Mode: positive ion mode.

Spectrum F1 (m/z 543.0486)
Medium (4 to 15%): 246.9981, 120.9672. Strong (15 to 50%): 265.0086 [C6H11NaO8P+]. Very strong (over 50%): 283.0192 [C6H13NaO9P+].
Annotation: Ion formula C12H26NaO18P2+; adduct and structure open. A better scan would help confirm this. Confidence 0.92. Retention 0.7 min.

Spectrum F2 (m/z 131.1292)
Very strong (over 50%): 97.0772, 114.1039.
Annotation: Tentative composition C5H15N4+. This ion alone may not settle the call. Much of the strong signal is not assigned to this ion. Retention 0.6 min.

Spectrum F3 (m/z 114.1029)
Strong (15 to 50%): 91.0577. Very strong (over 50%): 97.0763 [C5H9N2+], 114.1036 [precursor].
Annotation: C5H12N3+; most likely C5H11N3 as [M+H]+. No structure assigned. Confidence 0.73. Retention 0.5 min.

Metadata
Mass spectrometer: Thermo Fusion
Material: metabolite standards
Run type: standard
Study: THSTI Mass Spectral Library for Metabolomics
Keywords: metabolomics, standards
